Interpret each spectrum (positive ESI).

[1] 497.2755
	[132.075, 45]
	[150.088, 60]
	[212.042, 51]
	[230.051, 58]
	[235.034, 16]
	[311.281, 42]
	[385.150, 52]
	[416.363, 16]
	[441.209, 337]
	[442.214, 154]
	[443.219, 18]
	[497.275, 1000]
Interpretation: Ion formula probably C26H34N8NaO+. A better scan would help confirm this. Elutes at 5.7 min.

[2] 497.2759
	[441.212, 400] C23H29N4O5+ (C4H8 lost)
	[442.214, 88]
	[497.275, 1000] C27H37N4O5+ precursor
Interpretation: Ion formula probably C27H37N4O5+. A better scan would help confirm this. Elutes at 5.9 min.

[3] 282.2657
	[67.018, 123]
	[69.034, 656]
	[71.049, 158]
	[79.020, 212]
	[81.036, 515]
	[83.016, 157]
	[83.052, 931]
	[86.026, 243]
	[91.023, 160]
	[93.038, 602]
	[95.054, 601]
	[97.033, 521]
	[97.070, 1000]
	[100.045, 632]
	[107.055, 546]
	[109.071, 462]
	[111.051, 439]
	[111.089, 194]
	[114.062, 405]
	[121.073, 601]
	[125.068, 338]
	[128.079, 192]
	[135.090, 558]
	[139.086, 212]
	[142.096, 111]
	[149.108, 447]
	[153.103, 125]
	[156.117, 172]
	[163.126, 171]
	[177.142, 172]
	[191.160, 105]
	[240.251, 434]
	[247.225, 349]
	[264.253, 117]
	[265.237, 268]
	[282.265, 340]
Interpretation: By mass alone: 71.049 C4H7O+, 69.034 C4H5O+, 67.018 C4H3O+. Elutes at 6.0 min.

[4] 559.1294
	[223.045, 122]
	[224.046, 75]
	[225.032, 102]
	[226.044, 50]
	[227.022, 107]
	[284.998, 64]
	[286.993, 129]
	[299.049, 92]
	[300.052, 169]
	[301.051, 210]
	[355.067, 57]
	[356.062, 101] C18H15ClN3OS+
	[357.059, 167] C22H13O3S+
	[358.060, 58]
	[542.344, 47]
	[559.129, 1000] C26H25ClN6NaO3S+ precursor
Interpretation: Ion formula probably C26H25ClN6NaO3S+. A better scan would help confirm this. Elutes at 6.2 min.
Possible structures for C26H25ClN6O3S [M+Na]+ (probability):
N#CCCN(C1CCCC1)S(=O)(=O)c1ccc(Nc2ncc3c(n2)-c2ccc(Cl)cc2NC(=O)C3)cc1: 8%
[C-]#[N+]CCN(C1CCCC1)S(=O)(=O)c1ccc(Nc2ncc3c(n2)-c2ccc(Cl)cc2NC(=O)C3)cc1: 3%
something else: 89%

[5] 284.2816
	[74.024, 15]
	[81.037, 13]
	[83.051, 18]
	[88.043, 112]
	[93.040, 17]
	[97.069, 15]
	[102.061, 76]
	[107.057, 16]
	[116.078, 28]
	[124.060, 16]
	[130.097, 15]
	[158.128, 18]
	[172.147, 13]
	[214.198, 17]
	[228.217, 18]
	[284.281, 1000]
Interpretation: By mass alone: 74.024 C2H4NO2+. Elutes at 6.3 min.

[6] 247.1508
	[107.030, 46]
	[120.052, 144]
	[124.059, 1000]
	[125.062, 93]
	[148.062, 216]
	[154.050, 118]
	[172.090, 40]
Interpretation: Not annotated. Elutes at 6.5 min.

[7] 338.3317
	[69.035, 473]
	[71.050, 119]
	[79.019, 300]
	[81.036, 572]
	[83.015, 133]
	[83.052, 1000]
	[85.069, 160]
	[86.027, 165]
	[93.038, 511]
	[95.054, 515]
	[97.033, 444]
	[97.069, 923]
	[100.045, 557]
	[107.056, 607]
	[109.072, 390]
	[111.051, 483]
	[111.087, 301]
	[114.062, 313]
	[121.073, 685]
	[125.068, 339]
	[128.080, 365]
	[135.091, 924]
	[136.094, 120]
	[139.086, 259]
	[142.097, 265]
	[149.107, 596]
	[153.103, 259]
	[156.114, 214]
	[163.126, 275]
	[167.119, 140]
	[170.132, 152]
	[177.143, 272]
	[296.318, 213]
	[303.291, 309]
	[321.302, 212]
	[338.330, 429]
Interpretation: By mass alone: 71.050 C4H7O+. Elutes at 6.8 min.

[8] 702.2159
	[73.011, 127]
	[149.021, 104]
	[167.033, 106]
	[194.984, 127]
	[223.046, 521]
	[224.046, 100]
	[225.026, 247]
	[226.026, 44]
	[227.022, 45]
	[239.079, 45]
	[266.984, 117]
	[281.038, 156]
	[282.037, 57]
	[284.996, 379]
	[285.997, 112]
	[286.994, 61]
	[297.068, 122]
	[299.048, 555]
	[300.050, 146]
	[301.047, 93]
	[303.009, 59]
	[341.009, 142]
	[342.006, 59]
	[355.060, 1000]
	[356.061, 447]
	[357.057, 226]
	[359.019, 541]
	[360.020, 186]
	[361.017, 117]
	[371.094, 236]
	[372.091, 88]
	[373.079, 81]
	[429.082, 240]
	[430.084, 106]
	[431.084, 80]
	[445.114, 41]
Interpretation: Ranked ion formulas (unconfirmed): C33H40N3O10S2+ 0.12. Elutes at 6.9 min.

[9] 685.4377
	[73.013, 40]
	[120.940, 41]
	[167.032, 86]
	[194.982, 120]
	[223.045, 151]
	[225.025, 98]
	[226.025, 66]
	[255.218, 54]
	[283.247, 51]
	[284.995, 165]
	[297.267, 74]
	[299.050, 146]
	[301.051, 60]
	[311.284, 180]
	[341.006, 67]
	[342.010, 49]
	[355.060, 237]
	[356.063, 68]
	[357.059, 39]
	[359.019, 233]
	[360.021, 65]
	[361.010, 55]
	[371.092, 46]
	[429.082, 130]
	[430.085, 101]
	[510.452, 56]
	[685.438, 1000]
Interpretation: Composition C42H63NaO4P+; not identified further. This ion alone may not settle the call. Elutes at 6.9 min.

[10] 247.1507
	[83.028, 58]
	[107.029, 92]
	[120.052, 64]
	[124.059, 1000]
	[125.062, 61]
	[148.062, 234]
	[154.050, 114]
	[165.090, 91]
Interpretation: No annotation. Elutes at 7.1 min.

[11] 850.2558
	[73.011, 47]
	[149.019, 63]
	[167.033, 56]
	[223.046, 214]
	[224.047, 48]
	[225.025, 68]
	[266.984, 47]
	[281.038, 105]
	[284.997, 196] C6H7NO12+•
	[285.996, 41]
	[286.994, 52]
	[297.069, 62]
	[299.049, 322]
	[300.050, 91]
	[301.049, 69]
	[341.009, 62]
	[355.060, 1000]
	[356.061, 326]
	[357.060, 200] C18H13O8+
	[358.060, 57]
	[359.020, 351]
	[360.019, 143] C12H10NO12+
	[361.019, 71] C16H9O10+
	[371.091, 301] C23H15O5+
	[372.093, 119]
	[373.073, 41]
	[373.092, 52] C19H17O8+
	[429.082, 208] C21H17O10+
	[430.083, 104]
	[431.079, 66]
	[445.112, 62] C22H21O10+
	[446.115, 47]
Interpretation: Ion formula probably C42H44NO18+. This ion alone may not settle the call. Elutes at 7.6 min.

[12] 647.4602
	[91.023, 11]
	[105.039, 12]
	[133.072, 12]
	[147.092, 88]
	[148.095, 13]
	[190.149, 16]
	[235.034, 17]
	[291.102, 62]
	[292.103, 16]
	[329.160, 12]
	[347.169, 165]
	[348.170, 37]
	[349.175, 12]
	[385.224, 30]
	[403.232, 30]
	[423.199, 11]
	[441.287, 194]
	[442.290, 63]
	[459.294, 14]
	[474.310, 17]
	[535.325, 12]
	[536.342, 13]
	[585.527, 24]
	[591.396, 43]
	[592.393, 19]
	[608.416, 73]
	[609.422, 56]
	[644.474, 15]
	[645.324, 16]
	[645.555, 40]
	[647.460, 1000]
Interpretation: Ion formula probably C42H64O3P+. The call may need more than this one scan. Elutes at 7.9 min.

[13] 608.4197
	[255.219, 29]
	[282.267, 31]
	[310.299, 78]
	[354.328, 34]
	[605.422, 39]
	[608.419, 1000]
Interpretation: Ion formula probably C31H64NO6P2+. A better scan would help confirm this. Elutes at 7.9 min.

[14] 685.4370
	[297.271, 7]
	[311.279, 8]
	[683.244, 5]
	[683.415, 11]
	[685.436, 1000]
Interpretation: Composition C42H63NaO4P+; not identified further. This ion alone may not settle the call. Elutes at 8.2 min.

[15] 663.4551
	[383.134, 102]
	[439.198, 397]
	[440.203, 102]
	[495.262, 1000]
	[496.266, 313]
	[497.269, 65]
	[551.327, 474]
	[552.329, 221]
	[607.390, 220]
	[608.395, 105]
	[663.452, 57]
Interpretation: Composition C42H64O4P+; not identified further. A better scan would help confirm this. Elutes at 8.4 min.

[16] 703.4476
	[439.199, 139]
	[495.261, 1000]
	[496.266, 81]
	[551.326, 790] C32H49NaO4P+
	[552.329, 83]
	[607.393, 871] C38H56O4P+ (C4H9NaO lost)
	[608.391, 58]
	[663.451, 545]
	[701.414, 82]
Interpretation: Ion formula probably C42H65NaO5P+. Elutes at 8.5 min.

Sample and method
Source: Staphylococcus sp.
Acquired on: impact HD
Study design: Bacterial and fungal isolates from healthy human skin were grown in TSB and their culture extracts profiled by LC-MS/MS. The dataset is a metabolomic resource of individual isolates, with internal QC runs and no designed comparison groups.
Material: culture extract of skin isolate
Extract: SPE HLB, 100% MeOH elution
Medium: TSB
Setting: human skin isolate
Study: Human Skin Microbiome Isolates
Accession: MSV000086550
